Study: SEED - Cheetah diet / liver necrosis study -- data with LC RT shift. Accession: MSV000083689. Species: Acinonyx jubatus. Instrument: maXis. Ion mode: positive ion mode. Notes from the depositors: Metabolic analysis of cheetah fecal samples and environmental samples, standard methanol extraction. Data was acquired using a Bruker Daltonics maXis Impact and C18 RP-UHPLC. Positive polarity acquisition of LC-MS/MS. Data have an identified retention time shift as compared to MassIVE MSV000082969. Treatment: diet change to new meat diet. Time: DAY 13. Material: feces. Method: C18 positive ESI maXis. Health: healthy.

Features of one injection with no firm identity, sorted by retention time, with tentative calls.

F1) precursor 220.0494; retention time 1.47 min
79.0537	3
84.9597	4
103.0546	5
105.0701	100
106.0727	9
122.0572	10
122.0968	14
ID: No formula scored well. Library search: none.

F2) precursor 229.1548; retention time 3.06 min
70.0655	29	C4H8N+
72.0813	16	C4H10N+
84.0815	10	C5H10N+
84.9603	8
86.0960	45	C5H12N+
110.0695	4
116.0712	100	C5H10NO2+
117.0769	7
118.0648	6	C8H8N+
130.0639	7
132.0963	4
144.0808	30	C10H10N+ (loss of CH11NO3)
154.0666	6
156.0809	8
157.0855	6	C8H13O3+ (loss of C3H8N2)
158.0979	11
159.1016	5
167.0714	9
168.0815	24
172.0761	11
184.1327	4	C10H18NO2+ (loss of CH3NO)
196.0776	11
ID: Likely formula C11H20N2O3 ([M+H]+, ion C11H21N2O3+). Likely class: Carboxylic acids and derivatives. Confidence 0.89.
Candidates for C11H20N2O3 [M+H]+, with the chance of each: Leucylproline, CC(C)CC(N)C(=O)N1CCCC1C(=O)O, p=0.16; H-Ile-Pro-OH, CCC(C)C(N)C(=O)N1CCCC1C(=O)O, p=0.09; none of these, p=0.75

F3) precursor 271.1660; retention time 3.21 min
82.0653	5	C5H8N+
84.0799	10	C5H10N+
86.0981	6
91.0516	5
94.0644	12	C6H8N+
98.0947	8
101.0584	5
108.0799	7	C7H10N+
111.0910	5	C6H11N2+
120.0812	12	C8H10N+
130.0699	6
130.0839	7
136.0761	25	C8H10NO+
144.1017	8	C7H14NO2+
148.1200	6
152.0706	9	C8H10NO2+
154.0862	17	C8H12NO2+
166.0842	4
171.1141	10
176.0372	5
271.1657	100	C13H23N2O4+ precursor
ID: Likely formula C13H22N2O4 ([M+H]+, ion C13H23N2O4+). Confidence 0.72.
Candidates for C13H22N2O4 [M+H]+, with the chance of each: O=C(O)CCCCN=CCC=NCCCCC(=O)O (in silico), p=0.10; none of these, p=0.90

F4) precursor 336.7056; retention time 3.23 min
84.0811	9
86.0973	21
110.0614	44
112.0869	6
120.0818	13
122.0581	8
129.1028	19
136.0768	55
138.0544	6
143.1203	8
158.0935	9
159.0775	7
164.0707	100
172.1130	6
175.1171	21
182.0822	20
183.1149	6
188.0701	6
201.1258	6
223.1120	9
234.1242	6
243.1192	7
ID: Small ions: 129.1028 C6H13N2O+, 112.0869 C5H10N3+, 84.0811 C5H10N+. No formula scored well. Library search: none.

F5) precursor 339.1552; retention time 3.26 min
70.0668	8
84.0805	8	C5H10N+
86.0975	14
110.0614	30
116.0714	14	C5H10NO2+
120.0833	9
121.0819	8
122.0631	9
123.0626	8
129.1044	14
136.0760	33	C8H10NO+
147.1110	11
154.0861	24	C8H12NO2+
164.0708	100	C9H10NO2+
165.0725	15
175.1165	14
182.0794	20
192.0993	7
212.1137	6	C7H18NO6+
229.1231	7	C15H17O2+
232.1389	6
294.1816	7
ID: Likely formula C16H22N2O6 ([M+H]+, ion C16H23N2O6+). Confidence 0.74.

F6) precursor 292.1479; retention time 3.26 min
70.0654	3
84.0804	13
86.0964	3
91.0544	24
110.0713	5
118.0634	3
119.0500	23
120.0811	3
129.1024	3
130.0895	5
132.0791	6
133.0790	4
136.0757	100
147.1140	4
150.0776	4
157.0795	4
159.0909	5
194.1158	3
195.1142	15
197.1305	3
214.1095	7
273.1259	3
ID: Small ions: 136.0757 C8H10NO+, 110.0713 C5H8N3+, 91.0544 C7H7+, 84.0804 C5H10N+. Commonly read as 136.0757 (tyrosine immonium), 91.0544 (benzyl or tropylium), though other structures fit. Tentative formulas, best first: C15H22N3OS+ (score 0.14, explains 60%). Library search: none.

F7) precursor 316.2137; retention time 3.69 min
84.0810	77	C5H10N+
85.0825	3
86.0960	15	C5H12N+
100.0765	13	C5H10NO+
101.0599	24	C5H9O2+
107.0849	3
112.0758	70	C6H10NO+
113.0757	5
120.0815	11	C8H10N+
123.1163	3
128.0711	4	C6H10NO2+
130.0866	100	C6H12NO2+
131.0888	8
136.0750	3
147.1189	3
157.1328	13
163.1117	5	C11H15O+
177.0544	3
216.1588	3
298.1965	6
300.2188	10
316.2142	21	C16H30NO5+ precursor
ID: Tentative composition C16H30NO5+. Confidence 0.82.

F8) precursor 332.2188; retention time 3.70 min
86.0972	23	C5H12N+
94.0675	8
110.0600	13	C6H8NO+
120.0802	13	C8H10N+
122.0615	12
123.0661	32	C4H11O4+
124.0764	16	C7H10NO+
136.0751	53	C8H10NO+
140.0696	17
141.0789	21
142.0869	16	C7H12NO2+
146.0590	68
162.0559	39	C9H8NO2+
164.0704	100	C9H10NO2+
165.0743	13
172.0406	10
173.0489	28
174.0543	17	C10H8NO2+
182.0816	19	C9H12NO3+
204.0658	28
205.0744	25
206.0810	24
ID: Likely formula C15H29N3O5 ([M+H]+, ion C15H30N3O5+). A better scan would help confirm this. Confidence 0.78.
Candidates for C15H29N3O5 [M+H]+, with the chance of each: Ile-Ser-Ile, CCC(C)C(N)C(=O)NC(CO)C(=O)NC(C(=O)O)C(C)CC, p=0.08; Leu-Ser-Leu, CC(C)CC(N)C(=O)NC(CO)C(=O)NC(CC(C)C)C(=O)O, p=0.04; Ile-Ser-Leu, CCC(C)C(N)C(=O)NC(CO)C(=O)NC(CC(C)C)C(=O)O, p=0.03; Leu-Ser-Ile, CCC(C)C(NC(=O)C(CO)NC(=O)C(N)CC(C)C)C(=O)O, p=0.03; none of these, p=0.82

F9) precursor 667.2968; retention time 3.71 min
122.0602	10	C7H8NO+
124.0756	18	C7H10NO+
136.0747	15	C6H8N4+•
140.0707	60	C7H10NO2+
142.0861	80	C7H12NO2+
143.0884	10
154.0875	11
164.0709	63	C9H10NO2+
174.0554	19	C10H8NO2+
182.0815	100	C9H12NO3+
204.0657	58	C11H10NO3+
206.0826	28
305.1468	10
313.1185	87	C17H17N2O4+
314.1227	23
321.1465	11	C19H19N3O2+•
323.1588	17
345.1461	40	C18H21N2O5+
346.1466	13
454.1944	11
494.1900	13	C23H30N2O10+•
635.2706	19	C33H39N4O9+ (loss of CH4O)
ID: Likely formula C34H42N4O10 ([M+H]+, ion C34H43N4O10+). Likely class: Tetrapyrroles and derivatives. A better scan would help confirm this. Confidence 0.84.
Candidates for C34H42N4O10 [M+H]+, with the chance of each: COC(=O)C1C(=O)c2c([nH]c(CC3NC(=O)C(C)=C3CCO)c2C)C1c1[nH]c(CC2NC(=O)C(C(O)CO)=C2C)c(C)c1CCC(=O)O (in silico), p=0.13; none of these, p=0.87

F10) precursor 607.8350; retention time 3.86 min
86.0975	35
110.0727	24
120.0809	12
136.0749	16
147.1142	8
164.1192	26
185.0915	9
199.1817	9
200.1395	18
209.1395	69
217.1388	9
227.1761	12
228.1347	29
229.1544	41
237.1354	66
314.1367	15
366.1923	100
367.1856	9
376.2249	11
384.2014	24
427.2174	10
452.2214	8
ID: Small ions: 120.0809 C8H10N+. No formula scored well. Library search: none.

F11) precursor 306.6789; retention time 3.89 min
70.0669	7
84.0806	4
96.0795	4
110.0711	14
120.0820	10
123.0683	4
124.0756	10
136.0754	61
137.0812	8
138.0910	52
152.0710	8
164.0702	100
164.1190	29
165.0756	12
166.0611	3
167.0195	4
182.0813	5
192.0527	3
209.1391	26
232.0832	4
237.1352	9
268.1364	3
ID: No formula scored well. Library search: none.

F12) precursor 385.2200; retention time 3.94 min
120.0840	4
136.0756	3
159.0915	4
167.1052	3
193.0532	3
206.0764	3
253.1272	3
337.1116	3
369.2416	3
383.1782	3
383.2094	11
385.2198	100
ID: Small ions: 159.0915 C10H11N2+, 136.0756 C8H10NO+. Commonly read as 159.0915 (tryptophan immonium), 136.0756 (tyrosine immonium), though other structures fit. No formula scored well. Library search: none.

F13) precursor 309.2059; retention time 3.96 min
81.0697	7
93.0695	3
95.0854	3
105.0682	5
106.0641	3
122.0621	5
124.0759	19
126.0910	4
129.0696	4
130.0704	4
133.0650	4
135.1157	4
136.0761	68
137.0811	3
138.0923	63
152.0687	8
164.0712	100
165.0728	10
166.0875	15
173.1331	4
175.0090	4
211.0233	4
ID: Tentative composition C18H29O4+. The call may need more than this one scan. Much of the strong signal is not assigned to this ion.

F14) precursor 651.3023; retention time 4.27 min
140.0718	11
166.0858	41	C9H12NO2+
174.0565	9
297.1255	10
307.1657	12	C16H23N2O4+
313.1183	26	C17H17N2O4+
337.1189	86	C19H17N2O4+
338.1234	55	C16H20NO7+
339.1337	55	C19H19N2O4+
340.1353	13
369.1457	22	C20H21N2O5+
370.1520	10
371.1607	29	C20H23N2O5+
372.1639	10
385.1405	19	C20H21N2O6+
478.1976	100	C26H28N3O6+
479.2018	41
480.2121	19	C26H30N3O6+
510.2224	35	C27H32N3O7+
619.2751	71	C33H39N4O8+ (loss of CH4O)
620.2818	24	C33H40N4O8+•
651.2997	9	C34H43N4O9+ precursor
ID: Likely formula C34H42N4O9 ([M+H]+, ion C34H43N4O9+). Likely class: Tetrapyrroles and derivatives. Confidence 0.89.
Candidates for C34H42N4O9 [M+H]+, with the chance of each: COC(=O)C1C(=O)c2c([nH]c(CC3NC(=O)C(C)=C3CCO)c2C)C1c1[nH]c(CC2NC(=O)C(CCO)=C2C)c(C)c1CCC(=O)O (in silico), p=0.17; none of these, p=0.83

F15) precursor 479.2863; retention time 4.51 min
119.0858	6	C9H11+
124.0756	8	C7H10NO+
126.1044	15
153.0637	8
158.1171	7	C8H16NO2+
170.0927	55	C7H12N3O2+
171.0965	6
180.1097	8
183.1185	7
197.1404	16	C9H17N4O+
206.0948	8
224.1018	29
241.1296	84	C10H17N4O3+
242.1314	17
343.1705	6
359.1558	19
399.1266	6
417.2892	7
461.2756	15	C24H37N4O5+ (loss of H2O)
462.2829	9	C24H38N4O5+•
477.2393	6
479.2850	100	C24H39N4O6+ precursor
ID: Tentative composition C24H39N4O6+. Confidence 0.67.
